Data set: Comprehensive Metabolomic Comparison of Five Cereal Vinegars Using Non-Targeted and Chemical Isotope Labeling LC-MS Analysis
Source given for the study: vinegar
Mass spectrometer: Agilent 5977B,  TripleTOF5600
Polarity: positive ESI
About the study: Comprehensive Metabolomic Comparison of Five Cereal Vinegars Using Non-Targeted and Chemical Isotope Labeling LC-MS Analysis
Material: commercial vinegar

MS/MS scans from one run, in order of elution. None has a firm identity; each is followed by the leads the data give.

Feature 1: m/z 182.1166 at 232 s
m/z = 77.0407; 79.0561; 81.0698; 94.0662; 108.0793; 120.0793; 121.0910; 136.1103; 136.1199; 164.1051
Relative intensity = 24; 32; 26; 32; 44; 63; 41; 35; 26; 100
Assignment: Ion formula probably C10H16NO2+. This spectrum alone may not be enough to confirm it.

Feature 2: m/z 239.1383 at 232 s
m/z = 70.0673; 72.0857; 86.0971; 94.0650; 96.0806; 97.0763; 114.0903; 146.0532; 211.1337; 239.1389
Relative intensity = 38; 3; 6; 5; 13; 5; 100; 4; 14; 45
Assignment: Ion C12H19N2O3+, likely [M+H]+ of C12H18N2O3; structure open. (p = 0.79).
Peaks: 239.1389: C12H19N2O3+ precursor | 114.0903: C6H12NO+ (C6H7NO2 lost) | 97.0763: C5H9N2+ (C7H10O3 lost) | 96.0806: C6H10N+ (C6H9NO3 lost) | 94.0650: C6H8N+ (C6H11NO3 lost) | 86.0971: C5H12N+ (C7H7NO3 lost)

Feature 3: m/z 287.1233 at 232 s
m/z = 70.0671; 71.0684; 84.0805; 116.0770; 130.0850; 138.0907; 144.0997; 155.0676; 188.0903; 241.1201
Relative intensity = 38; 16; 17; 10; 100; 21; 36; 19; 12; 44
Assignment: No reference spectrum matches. No confident formula. Neutral losses: CH2O2 to 241.1201. Fragments with one fitting formula: 84.0805 C5H10N+. Commonly read as 84.0805 (lysine or pipecolate immonium), though other structures fit.

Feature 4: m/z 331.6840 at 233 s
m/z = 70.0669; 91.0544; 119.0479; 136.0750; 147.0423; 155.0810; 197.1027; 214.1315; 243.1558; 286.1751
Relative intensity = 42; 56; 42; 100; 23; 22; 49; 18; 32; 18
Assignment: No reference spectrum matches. No confident formula. Fragments with one fitting formula: 91.0544 C7H7+. Commonly read as 91.0544 (benzyl or tropylium), though other structures fit.

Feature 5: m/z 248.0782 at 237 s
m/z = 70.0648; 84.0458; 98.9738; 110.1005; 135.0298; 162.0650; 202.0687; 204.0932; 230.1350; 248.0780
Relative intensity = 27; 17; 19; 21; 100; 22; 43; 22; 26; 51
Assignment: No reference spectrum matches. No confident formula. Fragments with one fitting formula: 70.0648 C4H8N+. Commonly read as 70.0648 (proline immonium), though other structures fit.

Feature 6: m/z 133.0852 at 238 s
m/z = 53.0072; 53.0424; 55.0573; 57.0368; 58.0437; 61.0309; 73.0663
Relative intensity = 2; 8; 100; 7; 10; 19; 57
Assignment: Ion C6H13O3+, likely [M+H]+ of C6H12O3; structure open. Much of the strong signal is not assigned to this ion.

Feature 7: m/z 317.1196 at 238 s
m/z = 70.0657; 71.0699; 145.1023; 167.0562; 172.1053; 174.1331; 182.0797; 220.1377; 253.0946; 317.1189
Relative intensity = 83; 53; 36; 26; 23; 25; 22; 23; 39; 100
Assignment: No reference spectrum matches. No confident formula. Fragments with one fitting formula: 145.1023 C11H13+, 70.0657 C4H8N+. Commonly read as 70.0657 (proline immonium), though other structures fit.

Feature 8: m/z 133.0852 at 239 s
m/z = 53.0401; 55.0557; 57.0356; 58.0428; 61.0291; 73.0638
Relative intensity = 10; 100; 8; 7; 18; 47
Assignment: Ion C6H13O3+, likely [M+H]+ of C6H12O3; structure open.

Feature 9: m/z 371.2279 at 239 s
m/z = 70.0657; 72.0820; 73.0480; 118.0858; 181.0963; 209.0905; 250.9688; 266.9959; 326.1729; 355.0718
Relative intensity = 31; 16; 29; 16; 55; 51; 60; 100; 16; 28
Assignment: Ion formula probably C17H31N4O5+. Much of the strong signal is not assigned to this ion.

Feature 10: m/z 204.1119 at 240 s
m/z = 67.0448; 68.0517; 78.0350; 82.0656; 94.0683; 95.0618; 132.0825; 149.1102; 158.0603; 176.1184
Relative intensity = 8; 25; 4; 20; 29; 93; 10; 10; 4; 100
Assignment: Ion formula probably C11H14N3O+. This spectrum alone may not be enough to confirm it.

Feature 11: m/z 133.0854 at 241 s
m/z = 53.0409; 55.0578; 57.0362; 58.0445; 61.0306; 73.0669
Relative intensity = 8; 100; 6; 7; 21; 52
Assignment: Ion C6H13O3+, likely [M+H]+ of C6H12O3; structure open. Much of the strong signal is not assigned to this ion.

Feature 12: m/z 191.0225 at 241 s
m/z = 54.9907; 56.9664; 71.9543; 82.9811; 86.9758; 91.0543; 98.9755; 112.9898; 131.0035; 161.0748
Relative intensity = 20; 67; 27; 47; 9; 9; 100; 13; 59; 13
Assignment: Likely inorganic or metal-containing ion. (p = 0.80)

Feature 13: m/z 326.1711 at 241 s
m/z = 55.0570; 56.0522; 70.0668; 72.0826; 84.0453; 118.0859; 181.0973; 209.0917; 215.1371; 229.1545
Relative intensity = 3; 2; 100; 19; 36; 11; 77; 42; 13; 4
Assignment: The ion is C15H24N3O5+. (p = 1.00).
Chance of each structure: Glu-Pro-Val, CC(C)C(NC(=O)C1CCCN1C(=O)C(N)CCC(=O)O)C(=O)O as [M+H-H2O]+, p=0.17 | CC(C)C(NC(=O)C1CCCN1C(=O)C1CCC(=O)N1)C(=O)O as [M+H]+ (in silico), p=0.05 | CCCC(NC(=O)C1CCCN1C(=O)C1CCC(=O)N1)C(=O)O as [M+H]+ (in silico), p=0.03 | none of these, p=0.75
Peaks: 229.1545: C11H21N2O3+ (C4H3NO2 lost) | 209.0917: C10H13N2O3+ (C5H11NO2 lost) | 181.0973: C9H13N2O2+ (C6H11NO3 lost) | 118.0859: C5H12NO2+ | 84.0453: C4H6NO+

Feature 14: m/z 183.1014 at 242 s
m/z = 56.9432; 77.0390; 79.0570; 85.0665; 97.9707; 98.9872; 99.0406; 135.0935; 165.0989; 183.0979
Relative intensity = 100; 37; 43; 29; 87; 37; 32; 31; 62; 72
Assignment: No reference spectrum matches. No confident formula. Fragments with one fitting formula: 77.0390 C6H5+.

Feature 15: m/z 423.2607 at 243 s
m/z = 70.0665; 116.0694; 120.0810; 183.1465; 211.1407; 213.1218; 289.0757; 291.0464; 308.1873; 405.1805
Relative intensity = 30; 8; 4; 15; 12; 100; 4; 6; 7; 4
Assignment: Ion formula probably C21H35N4O5+. This scan alone may not settle the call.

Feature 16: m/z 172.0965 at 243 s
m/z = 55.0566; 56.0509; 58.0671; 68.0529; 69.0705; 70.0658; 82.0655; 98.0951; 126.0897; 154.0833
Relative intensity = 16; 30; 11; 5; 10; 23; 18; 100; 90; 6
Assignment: The ion is C8H14NO3+. This scan alone may not settle the call.

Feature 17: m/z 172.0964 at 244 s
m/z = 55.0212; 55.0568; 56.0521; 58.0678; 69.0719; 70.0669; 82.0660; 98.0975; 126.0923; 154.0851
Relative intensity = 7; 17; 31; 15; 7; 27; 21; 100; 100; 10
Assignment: Ion C8H14NO3+, likely [M+H]+ of C8H13NO3; structure open. (p = 0.85).
Peaks: 126.0923: C7H12NO+ (CH2O2 lost) | 98.0975: C6H12N+ (C2H2O3 lost) | 82.0660: C5H8N+ (C3H6O3 lost)

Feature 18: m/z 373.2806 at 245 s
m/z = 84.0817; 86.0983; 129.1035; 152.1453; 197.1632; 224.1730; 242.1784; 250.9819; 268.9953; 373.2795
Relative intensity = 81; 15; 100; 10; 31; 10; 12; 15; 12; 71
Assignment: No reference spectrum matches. No confident formula. Fragments with one fitting formula: 129.1035 C6H13N2O+, 84.0817 C5H10N+. Commonly read as 84.0817 (lysine or pipecolate immonium), though other structures fit.

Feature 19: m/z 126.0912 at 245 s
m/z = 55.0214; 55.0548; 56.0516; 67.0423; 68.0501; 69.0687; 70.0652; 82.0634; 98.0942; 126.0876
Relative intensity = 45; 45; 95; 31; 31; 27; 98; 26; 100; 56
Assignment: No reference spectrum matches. No confident formula. Fragments with one fitting formula: 70.0652 C4H8N+, 68.0501 C4H6N+, 55.0548 C4H7+. Commonly read as 70.0652 (proline immonium), though other structures fit.

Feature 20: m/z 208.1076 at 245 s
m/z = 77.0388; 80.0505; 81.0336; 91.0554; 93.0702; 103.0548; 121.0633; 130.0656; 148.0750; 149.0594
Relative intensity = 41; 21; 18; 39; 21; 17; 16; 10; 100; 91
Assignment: Ion C10H14N3O2+, likely [M+H]+ of C10H13N3O2; structure open. (p = 0.77).
Peaks: 149.0594: C9H9O2+ (CH5N3 lost) | 148.0750: C9H10NO+ (CH4N2O lost) | 130.0656: C9H8N+ (CH6N2O2 lost) | 121.0633: C6H7N3+• | 103.0548: C8H7+ (C2H7N3O2 lost) | 93.0702: C7H9+ (C3H5N3O2 lost) | 91.0554: C7H7+ (C3H7N3O2 lost) | 81.0336: C5H5O+ (C5H9N3O lost) | 80.0505: C5H6N+ (C5H8N2O2 lost) | 77.0388: C6H5+ (C4H9N3O2 lost)

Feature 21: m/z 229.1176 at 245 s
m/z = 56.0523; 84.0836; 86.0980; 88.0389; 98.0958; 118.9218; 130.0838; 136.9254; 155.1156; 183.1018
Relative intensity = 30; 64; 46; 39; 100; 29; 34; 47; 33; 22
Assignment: Ion formula probably C10H17N2O4+. This scan alone may not settle the call. Much of the strong signal is not assigned to this ion.

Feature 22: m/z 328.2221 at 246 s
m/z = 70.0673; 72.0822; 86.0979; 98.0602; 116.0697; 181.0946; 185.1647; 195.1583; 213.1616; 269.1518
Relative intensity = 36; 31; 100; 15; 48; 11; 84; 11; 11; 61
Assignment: Ion C16H30N3O4+, likely [M+H]+ of C16H29N3O4; structure open. (p = 0.83).
Chance of each structure for C16H29N3O4 [M+H]+: Leu-Val-Pro, CC(C)CC(N)C(=O)NC(C(=O)N1CCCC1C(=O)O)C(C)C, p=0.15 | Ile-Val-Pro, CCC(C)C(N)C(=O)NC(C(=O)N1CCCC1C(=O)O)C(C)C, p=0.13 | Val-Ile-Pro, CCC(C)C(NC(=O)C(N)C(C)C)C(=O)N1CCCC1C(=O)O, p=0.10 | none of these, p=0.62
Peaks: 269.1518: C13H21N2O4+ (C3H9N lost) | 213.1616: C11H21N2O2+ (C5H9NO2 lost) | 185.1647: C10H21N2O+ (C6H9NO3 lost) | 116.0697: C5H10NO2+ | 98.0602: C5H8NO+

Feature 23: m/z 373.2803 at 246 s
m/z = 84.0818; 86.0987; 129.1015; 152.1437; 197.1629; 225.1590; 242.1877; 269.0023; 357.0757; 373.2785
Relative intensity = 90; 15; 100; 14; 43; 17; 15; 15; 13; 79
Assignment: Ion C18H37N4O4+, likely [M+H]+ of C18H36N4O4; structure open. This scan alone may not settle the call. (p = 0.93).
Peaks: 373.2785: C18H37N4O4+ precursor | 242.1877: C12H24N3O2+ (C6H13NO2 lost) | 225.1590: C12H21N2O2+ (C6H16N2O2 lost) | 152.1437: C10H18N+ | 129.1015: C6H13N2O+ | 84.0818: C5H10N+

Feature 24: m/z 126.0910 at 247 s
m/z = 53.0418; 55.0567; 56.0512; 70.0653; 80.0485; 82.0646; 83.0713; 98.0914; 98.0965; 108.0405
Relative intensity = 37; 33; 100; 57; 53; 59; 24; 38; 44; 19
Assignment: The ion is C7H12NO+. Possibly formed in the source. Much of the strong signal is not assigned to this ion.

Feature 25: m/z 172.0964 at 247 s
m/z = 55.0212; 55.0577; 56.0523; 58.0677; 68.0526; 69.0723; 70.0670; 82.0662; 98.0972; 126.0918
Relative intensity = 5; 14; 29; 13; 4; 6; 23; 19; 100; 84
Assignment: Ion C8H14NO3+, likely [M+H]+ of C8H13NO3; structure open. (p = 0.89).
Peaks: 126.0918: C7H12NO+ (CH2O2 lost) | 98.0972: C6H12N+ (C2H2O3 lost) | 82.0662: C5H8N+ (C3H6O3 lost)

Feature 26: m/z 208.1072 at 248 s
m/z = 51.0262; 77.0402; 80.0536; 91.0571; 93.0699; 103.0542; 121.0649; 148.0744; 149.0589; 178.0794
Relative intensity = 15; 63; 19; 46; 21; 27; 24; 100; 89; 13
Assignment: Ion formula probably C10H14N3O2+. This spectrum alone may not be enough to confirm it.

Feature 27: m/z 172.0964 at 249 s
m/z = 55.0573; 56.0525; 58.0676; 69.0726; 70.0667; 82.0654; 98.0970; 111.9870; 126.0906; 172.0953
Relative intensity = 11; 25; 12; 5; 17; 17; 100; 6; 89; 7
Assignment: Ion C8H14NO3+, likely [M+H]+ of C8H13NO3; structure open. (p = 0.77).
Peaks: 172.0953: C8H14NO3+ precursor | 126.0906: C7H12NO+ (CH2O2 lost) | 98.0970: C6H12N+ (C2H2O3 lost) | 82.0654: C5H8N+ (C3H6O3 lost)

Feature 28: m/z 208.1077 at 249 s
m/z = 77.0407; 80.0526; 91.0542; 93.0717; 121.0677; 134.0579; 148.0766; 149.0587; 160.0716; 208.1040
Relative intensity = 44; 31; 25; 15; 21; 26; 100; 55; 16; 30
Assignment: Ion formula probably C10H14N3O2+. This spectrum alone may not be enough to confirm it. (p = 0.84).
Peaks: 148.0766: C9H10NO+ (CH4N2O lost) | 91.0542: C7H7+ (C3H7N3O2 lost)

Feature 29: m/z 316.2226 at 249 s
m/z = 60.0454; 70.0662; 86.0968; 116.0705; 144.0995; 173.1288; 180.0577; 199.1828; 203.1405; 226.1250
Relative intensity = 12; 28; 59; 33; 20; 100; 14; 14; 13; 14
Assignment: Ion formula probably C15H30N3O4+. This spectrum alone may not be enough to confirm it. (p = 0.66).
Peaks: 203.1405: C9H19N2O3+ (C6H11NO lost) | 173.1288: C8H17N2O2+ (C7H13NO2 lost) | 116.0705: C5H10NO2+ | 86.0968: C5H12N+ | 70.0662: C4H8N+ | 60.0454: C2H6NO+

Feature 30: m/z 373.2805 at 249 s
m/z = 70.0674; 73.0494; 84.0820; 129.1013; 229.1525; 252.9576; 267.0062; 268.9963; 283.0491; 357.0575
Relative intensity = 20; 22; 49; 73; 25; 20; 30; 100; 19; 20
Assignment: The ion is C18H37N4O4+. This scan alone may not settle the call.

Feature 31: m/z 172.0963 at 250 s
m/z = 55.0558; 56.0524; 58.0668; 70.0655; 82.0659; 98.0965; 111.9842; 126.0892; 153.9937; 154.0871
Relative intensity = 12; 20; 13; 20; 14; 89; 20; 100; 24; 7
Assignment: Ion C8H14NO3+, likely [M+H]+ of C8H13NO3; structure open.

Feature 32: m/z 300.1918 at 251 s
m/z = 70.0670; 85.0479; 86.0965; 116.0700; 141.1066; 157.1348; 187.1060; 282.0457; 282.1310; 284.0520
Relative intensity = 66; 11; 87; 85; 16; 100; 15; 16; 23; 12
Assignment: Ion C14H26N3O4+, likely [M+H]+ of C14H25N3O4; structure open. This scan alone may not settle the call. (p = 0.92).
Chance of each structure for C14H25N3O4 [M+H]+: Ala-Ile-Pro, CCC(C)C(NC(=O)C(C)N)C(=O)N1CCCC1C(=O)O, p=0.19 | Ala-Leu-Pro, CC(C)CC(NC(=O)C(C)N)C(=O)N1CCCC1C(=O)O, p=0.06 | none of these, p=0.75
Peaks: 157.1348: C8H17N2O+ (C6H9NO3 lost) | 116.0700: C5H10NO2+ (C9H16N2O2 lost) | 86.0965: C5H12N+

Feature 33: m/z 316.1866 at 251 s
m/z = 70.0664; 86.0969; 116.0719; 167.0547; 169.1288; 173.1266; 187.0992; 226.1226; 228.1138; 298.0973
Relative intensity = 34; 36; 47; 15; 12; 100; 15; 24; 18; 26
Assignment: Ion formula probably C14H26N3O5+. Much of the strong signal is not assigned to this ion.

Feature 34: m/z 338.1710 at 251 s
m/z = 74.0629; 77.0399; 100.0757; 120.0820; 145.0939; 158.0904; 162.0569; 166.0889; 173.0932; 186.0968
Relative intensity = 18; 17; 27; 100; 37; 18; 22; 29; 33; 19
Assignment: Ion formula probably C16H24N3O5+.
